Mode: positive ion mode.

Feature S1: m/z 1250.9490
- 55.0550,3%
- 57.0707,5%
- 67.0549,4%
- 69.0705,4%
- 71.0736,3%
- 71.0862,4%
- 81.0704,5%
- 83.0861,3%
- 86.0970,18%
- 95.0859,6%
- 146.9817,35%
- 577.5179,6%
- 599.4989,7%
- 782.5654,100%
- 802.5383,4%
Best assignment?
Small ions: 95.0859 C7H11+, 86.0970 C5H12N+, 81.0704 C6H9+. tR 14.5 min.

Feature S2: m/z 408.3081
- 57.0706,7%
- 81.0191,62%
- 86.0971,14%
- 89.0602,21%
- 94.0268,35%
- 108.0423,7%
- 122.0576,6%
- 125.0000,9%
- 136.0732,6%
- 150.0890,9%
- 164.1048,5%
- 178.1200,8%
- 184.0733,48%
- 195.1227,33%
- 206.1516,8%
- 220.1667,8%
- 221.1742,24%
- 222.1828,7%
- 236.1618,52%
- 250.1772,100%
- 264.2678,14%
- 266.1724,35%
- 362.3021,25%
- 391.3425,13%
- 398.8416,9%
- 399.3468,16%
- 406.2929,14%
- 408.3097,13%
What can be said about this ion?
Small ions: 89.0602 C4H9O2+, 86.0971 C5H12N+, 57.0706 C4H9+. tR 14.5 min.

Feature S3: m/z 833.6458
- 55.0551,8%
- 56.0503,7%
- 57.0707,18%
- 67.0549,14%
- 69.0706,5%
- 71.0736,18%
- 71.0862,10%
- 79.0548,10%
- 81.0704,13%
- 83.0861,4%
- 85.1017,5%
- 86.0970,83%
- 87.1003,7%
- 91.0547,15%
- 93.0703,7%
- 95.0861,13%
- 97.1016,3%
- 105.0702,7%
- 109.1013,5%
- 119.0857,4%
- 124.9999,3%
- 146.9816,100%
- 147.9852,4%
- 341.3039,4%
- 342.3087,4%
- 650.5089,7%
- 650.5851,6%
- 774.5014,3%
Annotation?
Small ions: 109.1013 C8H13+, 105.0702 C8H9+, 95.0861 C7H11+, 93.0703 C7H9+, 91.0547 C7H7+, 86.0970 C5H12N+, 81.0704 C6H9+, 79.0548 C6H7+, 71.0862 C5H11+, 67.0549 C5H7+. tR 14.7 min.

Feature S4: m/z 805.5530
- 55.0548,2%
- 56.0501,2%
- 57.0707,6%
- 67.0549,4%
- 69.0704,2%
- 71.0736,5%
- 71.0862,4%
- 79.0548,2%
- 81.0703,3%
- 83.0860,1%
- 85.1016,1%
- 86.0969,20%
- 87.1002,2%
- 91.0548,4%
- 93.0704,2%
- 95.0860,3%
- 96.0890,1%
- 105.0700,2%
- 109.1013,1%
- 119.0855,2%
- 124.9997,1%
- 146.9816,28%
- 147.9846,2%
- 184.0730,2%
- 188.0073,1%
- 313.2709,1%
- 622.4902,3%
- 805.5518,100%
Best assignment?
Best ion formula, uncertain: C44H80NNaO8P+. What was isolated is the M+1 isotope of that ion. (p = 0.52). tR 14.7 min.

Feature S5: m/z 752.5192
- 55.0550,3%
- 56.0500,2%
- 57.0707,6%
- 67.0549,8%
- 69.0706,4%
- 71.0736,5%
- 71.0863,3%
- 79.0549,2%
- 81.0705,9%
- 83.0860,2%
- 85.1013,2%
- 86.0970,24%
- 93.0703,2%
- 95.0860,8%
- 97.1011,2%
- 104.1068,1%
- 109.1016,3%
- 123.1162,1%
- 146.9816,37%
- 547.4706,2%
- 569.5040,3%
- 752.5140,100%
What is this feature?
Small ions: 109.1016 C8H13+, 95.0860 C7H11+, 93.0703 C7H9+, 86.0970 C5H12N+, 83.0860 C6H11+, 81.0705 C6H9+, 79.0549 C6H7+, 71.0863 C5H11+, 69.0706 C5H9+, 67.0549 C5H7+. tR 14.7 min.

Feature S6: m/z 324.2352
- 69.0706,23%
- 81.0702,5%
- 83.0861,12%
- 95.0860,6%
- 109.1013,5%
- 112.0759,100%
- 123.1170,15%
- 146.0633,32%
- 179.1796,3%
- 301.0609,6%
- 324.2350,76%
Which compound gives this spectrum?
Best ion formula, uncertain: C19H34NOS+. (p = 0.51). tR 14.9 min.
Peaks:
- 69.0706 C5H9+
- 81.0702 C6H9+
- 83.0861 C6H11+
- 95.0860 C7H11+
- 109.1013 C8H13+
- 112.0759 C6H10NO+
- 123.1170 C9H15+
- 146.0633 C6H12NOS+ (loss of C13H22)
- 324.2350 C19H34NOS+ (precursor)

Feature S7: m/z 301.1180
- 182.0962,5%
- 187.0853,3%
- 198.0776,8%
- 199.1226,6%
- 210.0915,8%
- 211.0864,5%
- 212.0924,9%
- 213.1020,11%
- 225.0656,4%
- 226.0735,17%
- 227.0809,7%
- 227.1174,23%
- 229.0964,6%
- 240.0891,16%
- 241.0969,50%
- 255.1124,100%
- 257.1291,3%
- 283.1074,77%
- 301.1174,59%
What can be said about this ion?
Losses from the precursor: H2O to 283.1074, CH2O2 to 255.1124, C2H4O2 to 241.0969, C2H2O3 to 227.1174. tR 14.9 min.

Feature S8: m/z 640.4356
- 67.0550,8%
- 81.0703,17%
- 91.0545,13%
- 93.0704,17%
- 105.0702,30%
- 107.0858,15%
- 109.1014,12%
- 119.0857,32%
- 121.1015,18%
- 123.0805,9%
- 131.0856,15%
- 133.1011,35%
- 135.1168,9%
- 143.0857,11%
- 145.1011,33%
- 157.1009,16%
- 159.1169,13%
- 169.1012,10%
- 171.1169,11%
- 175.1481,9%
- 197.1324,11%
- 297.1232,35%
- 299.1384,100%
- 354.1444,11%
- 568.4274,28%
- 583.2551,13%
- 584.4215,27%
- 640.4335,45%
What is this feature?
Best ion formula, uncertain: C42H58NO4+. (p = 0.72). tR 15.0 min.
Peaks:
- 67.0550 C5H7+
- 81.0703 C6H9+
- 91.0545 C7H7+
- 93.0704 C7H9+
- 105.0702 C8H9+
- 107.0858 C8H11+
- 109.1014 C8H13+
- 119.0857 C9H11+
- 121.1015 C9H13+
- 123.0805 C8H11O+
- 131.0856 C10H11+
- 133.1011 C10H13+
- 135.1168 C10H15+
- 143.0857 C11H11+
- 145.1011 C11H13+
- 157.1009 C12H13+
- 159.1169 C12H15+
- 169.1012 C13H13+
- 171.1169 C13H15+
- 175.1481 C13H19+
- 197.1324 C15H17+
- 568.4274 C40H56O2+•
- 640.4335 C42H58NO4+ (precursor)

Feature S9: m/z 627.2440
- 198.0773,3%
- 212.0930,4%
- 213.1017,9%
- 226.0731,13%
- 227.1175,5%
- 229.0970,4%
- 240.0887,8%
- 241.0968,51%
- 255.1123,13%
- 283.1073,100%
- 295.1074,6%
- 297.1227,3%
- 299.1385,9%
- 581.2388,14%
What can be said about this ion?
Formula candidates: C31H41ClN2NaO8+ (100% of fragment height). tR 15.0 min.

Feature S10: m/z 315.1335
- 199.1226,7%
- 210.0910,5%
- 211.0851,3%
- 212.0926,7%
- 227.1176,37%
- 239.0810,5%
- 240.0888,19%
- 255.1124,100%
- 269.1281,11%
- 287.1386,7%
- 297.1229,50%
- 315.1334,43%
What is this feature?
C17H19N2O4+; most likely C17H18N2O4 as [M+H]+. No structure assigned. tR 15.0 min.

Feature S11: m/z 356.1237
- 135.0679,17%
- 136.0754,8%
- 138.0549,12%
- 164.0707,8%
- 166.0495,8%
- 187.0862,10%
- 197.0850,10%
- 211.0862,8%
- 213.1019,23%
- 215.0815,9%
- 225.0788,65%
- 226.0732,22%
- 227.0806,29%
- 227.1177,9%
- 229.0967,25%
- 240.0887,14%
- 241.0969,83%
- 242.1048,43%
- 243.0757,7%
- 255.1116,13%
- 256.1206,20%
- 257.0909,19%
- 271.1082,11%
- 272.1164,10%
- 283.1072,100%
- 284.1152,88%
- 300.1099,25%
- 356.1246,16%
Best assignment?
Not annotated. tR 15.0 min.

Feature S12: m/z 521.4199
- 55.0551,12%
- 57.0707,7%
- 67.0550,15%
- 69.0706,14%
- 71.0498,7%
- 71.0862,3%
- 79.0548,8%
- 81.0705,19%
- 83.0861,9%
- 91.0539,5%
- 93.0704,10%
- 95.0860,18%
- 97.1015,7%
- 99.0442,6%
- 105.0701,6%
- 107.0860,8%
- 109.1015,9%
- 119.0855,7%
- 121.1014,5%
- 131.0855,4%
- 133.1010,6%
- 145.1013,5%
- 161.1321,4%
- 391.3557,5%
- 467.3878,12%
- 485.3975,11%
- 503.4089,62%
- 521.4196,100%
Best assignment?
Small ions: 145.1013 C11H13+, 131.0855 C10H11+, 121.1014 C9H13+, 119.0855 C9H11+, 109.1015 C8H13+, 107.0860 C8H11+, 105.0701 C8H9+, 99.0442 C5H7O2+, 97.1015 C7H13+, 95.0860 C7H11+, 93.0704 C7H9+, 91.0539 C7H7+, 83.0861 C6H11+, 81.0705 C6H9+, 79.0548 C6H7+, 71.0862 C5H11+, 71.0498 C4H7O+, 69.0706 C5H9+, 67.0550 C5H7+. tR 15.1 min.

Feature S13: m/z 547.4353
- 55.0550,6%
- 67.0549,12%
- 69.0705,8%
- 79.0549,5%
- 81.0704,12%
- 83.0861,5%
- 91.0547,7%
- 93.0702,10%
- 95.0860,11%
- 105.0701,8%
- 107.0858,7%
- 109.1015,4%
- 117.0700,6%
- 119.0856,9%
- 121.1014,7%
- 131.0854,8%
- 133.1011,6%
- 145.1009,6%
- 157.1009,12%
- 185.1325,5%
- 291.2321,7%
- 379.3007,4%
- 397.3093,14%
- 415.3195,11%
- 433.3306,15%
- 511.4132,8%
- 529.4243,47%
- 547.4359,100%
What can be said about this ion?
Best ion formula, uncertain: C34H59O5+. (p = 0.52). tR 15.1 min.
Peaks:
- 55.0550 C4H7+
- 67.0549 C5H7+
- 69.0705 C5H9+
- 79.0549 C6H7+
- 81.0704 C6H9+
- 83.0861 C6H11+
- 91.0547 C7H7+
- 93.0702 C7H9+
- 95.0860 C7H11+
- 105.0701 C8H9+
- 107.0858 C8H11+
- 109.1015 C8H13+
- 117.0700 C9H9+
- 119.0856 C9H11+
- 121.1014 C9H13+
- 131.0854 C10H11+
- 133.1011 C10H13+
- 145.1009 C11H13+
- 157.1009 C12H13+
- 185.1325 C14H17+
- 291.2321 C19H31O2+
- 547.4359 C34H59O5+ (precursor)

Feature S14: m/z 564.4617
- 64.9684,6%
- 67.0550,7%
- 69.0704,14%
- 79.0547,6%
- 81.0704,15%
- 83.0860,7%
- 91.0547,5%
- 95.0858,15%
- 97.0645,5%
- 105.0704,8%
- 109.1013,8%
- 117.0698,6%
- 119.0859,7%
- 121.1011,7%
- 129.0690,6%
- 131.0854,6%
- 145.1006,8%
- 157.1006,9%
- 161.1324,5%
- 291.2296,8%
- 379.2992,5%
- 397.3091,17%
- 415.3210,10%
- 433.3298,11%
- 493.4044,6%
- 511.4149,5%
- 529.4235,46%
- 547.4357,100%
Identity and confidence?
Small ions: 131.0854 C10H11+, 121.1011 C9H13+, 119.0859 C9H11+, 117.0698 C9H9+, 109.1013 C8H13+, 105.0704 C8H9+, 95.0858 C7H11+, 91.0547 C7H7+, 83.0860 C6H11+, 81.0704 C6H9+, 79.0547 C6H7+, 69.0704 C5H9+, 67.0550 C5H7+. tR 15.1 min.

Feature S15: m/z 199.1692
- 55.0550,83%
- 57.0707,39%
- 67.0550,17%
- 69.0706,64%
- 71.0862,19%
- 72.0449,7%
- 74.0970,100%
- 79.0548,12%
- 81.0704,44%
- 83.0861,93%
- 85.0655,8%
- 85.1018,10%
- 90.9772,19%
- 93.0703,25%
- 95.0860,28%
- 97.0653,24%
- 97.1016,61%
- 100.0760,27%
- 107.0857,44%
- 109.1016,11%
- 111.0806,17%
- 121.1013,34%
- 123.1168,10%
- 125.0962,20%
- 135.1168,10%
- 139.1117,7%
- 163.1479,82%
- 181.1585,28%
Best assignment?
Composition C12H23O2+; not identified further. (p = 1.00). tR 15.3 min.
Peaks:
- 55.0550 C4H7+ (loss of C8H16O2)
- 57.0707 C4H9+ (loss of C8H14O2)
- 67.0550 C5H7+ (loss of C7H16O2)
- 69.0706 C5H9+ (loss of C7H14O2)
- 71.0862 C5H11+ (loss of C7H12O2)
- 79.0548 C6H7+ (loss of C6H16O2)
- 81.0704 C6H9+ (loss of C6H14O2)
- 83.0861 C6H11+ (loss of C6H12O2)
- 85.0655 C5H9O+ (loss of C7H14O)
- 85.1018 C6H13+ (loss of C6H10O2)
- 93.0703 C7H9+ (loss of C5H14O2)
- 95.0860 C7H11+ (loss of C5H12O2)
- 97.0653 C6H9O+ (loss of C6H14O)
- 97.1016 C7H13+ (loss of C5H10O2)
- 107.0857 C8H11+ (loss of C4H12O2)
- 109.1016 C8H13+ (loss of C4H10O2)
- 111.0806 C7H11O+ (loss of C5H12O)
- 121.1013 C9H13+ (loss of C3H10O2)
- 123.1168 C9H15+ (loss of C3H8O2)
- 125.0962 C8H13O+ (loss of C4H10O)
- 135.1168 C10H15+ (loss of C2H8O2)
- 139.1117 C9H15O+ (loss of C3H8O)
- 163.1479 C12H19+ (loss of 2 H2O)
- 181.1585 C12H21O+ (loss of H2O)
Possible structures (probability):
- 5-Dodecanolide, CCCCCCCC1CCCC(=O)O1 as [M+H]+ (0.30)
- 3-hydroxylauric acid, CCCCCCCCCC(O)CC(=O)O as [M+H-H2O]+ (0.03)
- other (0.67)

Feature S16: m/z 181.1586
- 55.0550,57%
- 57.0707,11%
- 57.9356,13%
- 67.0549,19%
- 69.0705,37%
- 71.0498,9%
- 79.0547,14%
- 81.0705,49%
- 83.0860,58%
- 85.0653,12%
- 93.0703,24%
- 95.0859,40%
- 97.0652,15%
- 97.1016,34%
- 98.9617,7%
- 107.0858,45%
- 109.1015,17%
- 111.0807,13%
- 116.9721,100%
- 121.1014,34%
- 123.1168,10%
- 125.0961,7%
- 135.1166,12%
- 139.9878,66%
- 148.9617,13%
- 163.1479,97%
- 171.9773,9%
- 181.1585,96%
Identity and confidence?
Composition C12H21O+; not identified further. (p = 1.00). tR 15.3 min.
Peaks:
- 55.0550 C4H7+ (loss of C8H14O)
- 57.0707 C4H9+ (loss of C8H12O)
- 67.0549 C5H7+ (loss of C7H14O)
- 69.0705 C5H9+ (loss of C7H12O)
- 71.0498 C4H7O+ (loss of C8H14)
- 79.0547 C6H7+ (loss of C6H14O)
- 81.0705 C6H9+ (loss of C6H12O)
- 83.0860 C6H11+ (loss of C6H10O)
- 85.0653 C5H9O+ (loss of C7H12)
- 93.0703 C7H9+ (loss of C5H12O)
- 95.0859 C7H11+ (loss of C5H10O)
- 97.0652 C6H9O+ (loss of C6H12)
- 97.1016 C7H13+ (loss of C5H8O)
- 107.0858 C8H11+ (loss of C4H10O)
- 109.1015 C8H13+ (loss of C4H8O)
- 111.0807 C7H11O+ (loss of C5H10)
- 121.1014 C9H13+ (loss of C3H8O)
- 123.1168 C9H15+ (loss of C3H6O)
- 125.0961 C8H13O+ (loss of C4H8)
- 135.1166 C10H15+ (loss of C2H6O)
- 163.1479 C12H19+ (loss of H2O)
- 181.1585 C12H21O+ (precursor)

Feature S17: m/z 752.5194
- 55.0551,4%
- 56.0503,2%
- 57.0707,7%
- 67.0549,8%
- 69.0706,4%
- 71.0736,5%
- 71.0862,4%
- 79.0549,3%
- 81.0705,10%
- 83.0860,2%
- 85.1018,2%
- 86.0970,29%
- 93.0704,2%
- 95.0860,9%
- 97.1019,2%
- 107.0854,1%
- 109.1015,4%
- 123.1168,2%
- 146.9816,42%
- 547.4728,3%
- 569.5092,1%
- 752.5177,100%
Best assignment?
Small ions: 109.1015 C8H13+, 95.0860 C7H11+, 86.0970 C5H12N+, 81.0705 C6H9+, 79.0549 C6H7+, 71.0862 C5H11+, 69.0706 C5H9+, 67.0549 C5H7+. tR 15.4 min.

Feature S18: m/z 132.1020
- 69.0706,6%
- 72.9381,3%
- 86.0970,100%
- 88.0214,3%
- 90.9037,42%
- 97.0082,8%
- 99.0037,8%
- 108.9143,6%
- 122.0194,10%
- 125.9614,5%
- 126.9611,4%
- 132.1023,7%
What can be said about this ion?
Tentatively Leucine, CC(C)CC(N)C(=O)O or a related isomer (C6H13NO2, [M+H]+). Likely class: Carboxylic acids and derivatives. (p = 0.55). tR 17.8 min.
Peaks:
- 69.0706 C5H9+ (loss of CH5NO2)
- 86.0970 C5H12N+ (loss of CH2O2)
- 132.1023 C6H14NO2+ (precursor)
Possible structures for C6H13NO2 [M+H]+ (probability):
- Leucine, CC(C)CC(N)C(=O)O (0.55)
- Isoleucine, CCC(C)C(N)C(=O)O (0.10)
- other (0.35)

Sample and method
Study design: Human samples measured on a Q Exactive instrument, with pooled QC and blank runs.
Run type: pooled QC
Method: Q Exactive
Project: data grenoble-08-06-2020-blabla
